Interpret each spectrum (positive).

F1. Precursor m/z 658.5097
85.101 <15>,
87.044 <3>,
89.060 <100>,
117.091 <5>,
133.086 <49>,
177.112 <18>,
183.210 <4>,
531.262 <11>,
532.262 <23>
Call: [M+NH4]+ of C33H68O11; a weak lead is C13-Alcohol-10-ethoxylate, CCCCCCCCCCCCCOCCOCCOCCOCCOCCOCCOCCOCCOCCOCCO or something close to it. (p = 0.52). Elutes at 6.0 min.
Peak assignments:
  m/z 85.101 C6H13+
  m/z 89.060 C4H9O2+
  m/z 117.091 C6H13O2+
  m/z 133.086 C6H13O3+
  m/z 177.112 C8H17O4+
Possible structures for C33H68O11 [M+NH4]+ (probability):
  C13-Alcohol-10-ethoxylate, CCCCCCCCCCCCCOCCOCCOCCOCCOCCOCCOCCOCCOCCOCCO 41%
  CC(C)CCCCCCCCCCOCCOCCOCCOCCOCCOCCOCCOCCOCCOCCO 5%
  something else 54%

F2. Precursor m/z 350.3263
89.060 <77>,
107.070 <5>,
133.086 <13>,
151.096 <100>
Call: [M+NH4]+ of C19H40O4; a weak lead is 2-[2-(2-tridecoxyethoxy)ethoxy]ethanol, CCCCCCCCCCCCCOCCOCCOCCO or something close to it. (p = 0.50). Elutes at 6.1 min.
Peak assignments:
  m/z 107.070 C4H11O3+
  m/z 151.096 C6H15O4+ (loss of C13H29N)
Possible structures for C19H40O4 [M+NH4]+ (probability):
  2-[2-(2-tridecoxyethoxy)ethoxy]ethanol, CCCCCCCCCCCCCOCCOCCOCCO 50%
  2-[2-(2-tridecan-2-yloxyethoxy)ethoxy]ethanol, CCCCCCCCCCCC(C)OCCOCCOCCO 9%
  something else 41%

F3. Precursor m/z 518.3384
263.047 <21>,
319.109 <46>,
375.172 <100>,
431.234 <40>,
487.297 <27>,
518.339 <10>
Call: Formula candidates: C30H49NO4P+ 0.25. Losses from the precursor: CH5N to 487.297. Elutes at 6.1 min.

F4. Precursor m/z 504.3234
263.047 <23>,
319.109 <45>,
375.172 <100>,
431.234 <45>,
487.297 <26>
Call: [M+NH4]+ of C29H43O4P; best candidate, uncertain: CC(C)(C)c1cc2c(c(C(C)(C)C)c1)OP(=O)(O)Oc1c(cc(C(C)(C)C)cc1C(C)(C)C)C2. (p = 0.63). Elutes at 6.1 min.
Peak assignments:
  m/z 263.047 C13H12O4P+
  m/z 319.109 C17H20O4P+ (loss of C12H27N)
  m/z 375.172 C21H28O4P+ (loss of C8H19N)
  m/z 431.234 C25H36O4P+ (loss of C4H11N)
  m/z 487.297 C29H44O4P+ (loss of NH3)
Possible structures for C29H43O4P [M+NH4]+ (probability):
  CC(C)(C)c1cc2c(c(C(C)(C)C)c1)OP(=O)(O)Oc1c(cc(C(C)(C)C)cc1C(C)(C)C)C2 63%
  something else 37%

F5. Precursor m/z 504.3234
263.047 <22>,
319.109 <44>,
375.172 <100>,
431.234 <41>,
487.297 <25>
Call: [M+NH4]+ of C29H43O4P; best candidate, uncertain: CC(C)(C)c1cc2c(c(C(C)(C)C)c1)OP(=O)(O)Oc1c(cc(C(C)(C)C)cc1C(C)(C)C)C2. (p = 0.63). Elutes at 6.2 min.
Peak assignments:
  m/z 263.047 C13H12O4P+
  m/z 319.109 C17H20O4P+ (loss of C12H27N)
  m/z 375.172 C21H28O4P+ (loss of C8H19N)
  m/z 431.234 C25H36O4P+ (loss of C4H11N)
  m/z 487.297 C29H44O4P+ (loss of NH3)
Possible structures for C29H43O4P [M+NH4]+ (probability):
  CC(C)(C)c1cc2c(c(C(C)(C)C)c1)OP(=O)(O)Oc1c(cc(C(C)(C)C)cc1C(C)(C)C)C2 63%
  something else 37%

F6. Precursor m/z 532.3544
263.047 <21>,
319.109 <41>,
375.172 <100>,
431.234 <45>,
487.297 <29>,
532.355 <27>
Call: Tentative composition C24H54NO9S+. This scan alone may not settle the call. Elutes at 6.2 min.

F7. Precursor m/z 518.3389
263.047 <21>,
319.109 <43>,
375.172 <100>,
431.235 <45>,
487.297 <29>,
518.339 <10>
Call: Formula candidates: C30H49NO4P+ 0.19. Losses from the precursor: CH5N to 487.297. Elutes at 6.2 min.

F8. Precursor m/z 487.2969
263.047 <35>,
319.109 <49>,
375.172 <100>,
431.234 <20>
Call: [M+H]+ of C29H43O4P; best candidate, uncertain: CC(C)(C)c1cc2c(c(C(C)(C)C)c1)OP(=O)(O)Oc1c(cc(C(C)(C)C)cc1C(C)(C)C)C2. (p = 0.54). Elutes at 6.2 min.
Peak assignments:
  m/z 263.047 C13H12O4P+
  m/z 319.109 C17H20O4P+ (loss of C12H24)
  m/z 375.172 C21H28O4P+ (loss of C8H16)
  m/z 431.234 C25H36O4P+ (loss of C4H8)
Possible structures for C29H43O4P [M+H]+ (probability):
  CC(C)(C)c1cc2c(c(C(C)(C)C)c1)OP(=O)(O)Oc1c(cc(C(C)(C)C)cc1C(C)(C)C)C2 54%
  CC(C)(C)c1ccc2c(C(C)(C)C)c1Cc1c(C(C)(C)C)ccc(c1C(C)(C)C)OP(=O)(O)O2 4%
  COP1(=O)Oc2c(cc(C(C)(C)C)cc2C(C)(C)C)-c2cc(C(C)(C)C)cc(C(C)(C)C)c2O1 4%
  CC(C)(C)c1cc2c(c(C(C)(C)C)c1)Cc1c(cc(C(C)(C)C)cc1C(C)(C)C)OP(=O)(O)O2 4%
  something else 34%

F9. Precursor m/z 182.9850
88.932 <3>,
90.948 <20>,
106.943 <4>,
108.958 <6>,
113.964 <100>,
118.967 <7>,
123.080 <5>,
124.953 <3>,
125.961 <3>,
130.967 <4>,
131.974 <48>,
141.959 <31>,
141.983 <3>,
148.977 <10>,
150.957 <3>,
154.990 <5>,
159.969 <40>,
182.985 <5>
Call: Likely inorganic or metal-containing ion. (p = 0.80). Elutes at 6.2 min.

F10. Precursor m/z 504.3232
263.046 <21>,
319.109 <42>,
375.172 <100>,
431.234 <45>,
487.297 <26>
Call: [M+NH4]+ of C29H43O4P; best candidate, uncertain: CC(C)(C)c1cc2c(c(C(C)(C)C)c1)OP(=O)(O)Oc1c(cc(C(C)(C)C)cc1C(C)(C)C)C2. (p = 0.63). Elutes at 6.3 min.
Peak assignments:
  m/z 263.046 C13H12O4P+
  m/z 319.109 C17H20O4P+ (loss of C12H27N)
  m/z 375.172 C21H28O4P+ (loss of C8H19N)
  m/z 431.234 C25H36O4P+ (loss of C4H11N)
  m/z 487.297 C29H44O4P+ (loss of NH3)
Possible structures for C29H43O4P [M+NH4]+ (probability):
  CC(C)(C)c1cc2c(c(C(C)(C)C)c1)OP(=O)(O)Oc1c(cc(C(C)(C)C)cc1C(C)(C)C)C2 63%
  something else 37%

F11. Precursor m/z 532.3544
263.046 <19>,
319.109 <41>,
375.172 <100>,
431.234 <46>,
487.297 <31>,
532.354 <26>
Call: Tentative composition C24H54NO9S+. This scan alone may not settle the call. Elutes at 6.3 min.

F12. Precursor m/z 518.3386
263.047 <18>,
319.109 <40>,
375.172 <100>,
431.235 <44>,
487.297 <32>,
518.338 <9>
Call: Formula candidates: C30H49NO4P+ 0.26. Losses from the precursor: CH5N to 487.297. Elutes at 6.3 min.

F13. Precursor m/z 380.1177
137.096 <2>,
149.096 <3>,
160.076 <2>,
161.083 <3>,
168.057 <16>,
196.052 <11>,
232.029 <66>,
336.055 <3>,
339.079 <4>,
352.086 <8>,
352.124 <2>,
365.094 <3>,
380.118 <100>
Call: Formula candidates: C14H22NO11+ 0.73; C20H24Cl2NO2+ 0.20. If C14H22NO11+: peaks explained: 352.086 C12H18NO11+, 336.055 C11H14NO11+, 232.029 C4H10NO10+. Losses from the precursor: C2H4 to 352.086. Elutes at 6.4 min.

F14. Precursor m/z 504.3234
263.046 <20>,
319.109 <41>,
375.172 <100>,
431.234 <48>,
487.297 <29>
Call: [M+NH4]+ of C29H43O4P; best candidate, uncertain: CC(C)(C)c1cc2c(c(C(C)(C)C)c1)OP(=O)(O)Oc1c(cc(C(C)(C)C)cc1C(C)(C)C)C2. (p = 0.63). Elutes at 6.4 min.
Peak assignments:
  m/z 263.046 C13H12O4P+
  m/z 319.109 C17H20O4P+ (loss of C12H27N)
  m/z 375.172 C21H28O4P+ (loss of C8H19N)
  m/z 431.234 C25H36O4P+ (loss of C4H11N)
  m/z 487.297 C29H44O4P+ (loss of NH3)
Possible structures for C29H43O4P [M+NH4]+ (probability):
  CC(C)(C)c1cc2c(c(C(C)(C)C)c1)OP(=O)(O)Oc1c(cc(C(C)(C)C)cc1C(C)(C)C)C2 63%
  something else 37%

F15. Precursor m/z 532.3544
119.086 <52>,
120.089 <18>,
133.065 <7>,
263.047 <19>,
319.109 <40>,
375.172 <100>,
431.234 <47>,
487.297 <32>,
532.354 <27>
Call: Tentative composition C31H48NO6+. What was isolated is the M+2 isotope of that ion. Elutes at 6.4 min.

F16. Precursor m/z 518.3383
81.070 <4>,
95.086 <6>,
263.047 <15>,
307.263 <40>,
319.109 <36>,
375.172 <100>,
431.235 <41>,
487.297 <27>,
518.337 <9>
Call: Tentative composition C30H46NO6+. What was isolated is the M+2 isotope of that ion. Elutes at 6.4 min.

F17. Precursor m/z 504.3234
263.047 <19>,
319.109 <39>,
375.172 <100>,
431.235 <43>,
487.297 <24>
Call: [M+NH4]+ of C29H43O4P; best candidate, uncertain: CC(C)(C)c1cc2c(c(C(C)(C)C)c1)OP(=O)(O)Oc1c(cc(C(C)(C)C)cc1C(C)(C)C)C2. (p = 0.63). Elutes at 6.5 min.
Peak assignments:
  m/z 263.047 C13H12O4P+
  m/z 319.109 C17H20O4P+ (loss of C12H27N)
  m/z 375.172 C21H28O4P+ (loss of C8H19N)
  m/z 431.235 C25H36O4P+ (loss of C4H11N)
  m/z 487.297 C29H44O4P+ (loss of NH3)
Possible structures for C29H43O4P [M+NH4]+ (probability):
  CC(C)(C)c1cc2c(c(C(C)(C)C)c1)OP(=O)(O)Oc1c(cc(C(C)(C)C)cc1C(C)(C)C)C2 63%
  something else 37%

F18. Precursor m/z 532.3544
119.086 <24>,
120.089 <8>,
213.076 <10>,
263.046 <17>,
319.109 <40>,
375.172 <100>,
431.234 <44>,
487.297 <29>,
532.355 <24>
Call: Tentative composition C31H48NO6+. What was isolated is the M+2 isotope of that ion. Elutes at 6.5 min.

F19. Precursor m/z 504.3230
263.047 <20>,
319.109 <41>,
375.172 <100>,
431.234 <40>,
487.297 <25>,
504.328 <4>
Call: [M+NH4]+ of C29H43O4P; best candidate, uncertain: CC(C)(C)c1cc2c(c(C(C)(C)C)c1)OP(=O)(O)Oc1c(cc(C(C)(C)C)cc1C(C)(C)C)C2. (p = 0.63). Elutes at 6.6 min.
Peak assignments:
  m/z 263.047 C13H12O4P+
  m/z 319.109 C17H20O4P+ (loss of C12H27N)
  m/z 375.172 C21H28O4P+ (loss of C8H19N)
  m/z 431.234 C25H36O4P+ (loss of C4H11N)
  m/z 487.297 C29H44O4P+ (loss of NH3)
  m/z 504.328 C29H47NO4P+ (precursor)
Possible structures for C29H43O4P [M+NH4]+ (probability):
  CC(C)(C)c1cc2c(c(C(C)(C)C)c1)OP(=O)(O)Oc1c(cc(C(C)(C)C)cc1C(C)(C)C)C2 63%
  something else 37%

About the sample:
Sample origin: Homo sapiens
Mass spectrometer: Q Exactive
Method: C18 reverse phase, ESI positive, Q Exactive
Material: tooth powder
Clinical group: no disease reported
Extract: methanol-water (1:1)
Title: phase2 1000 teeth
Keywords: Teeth, Stains
Repository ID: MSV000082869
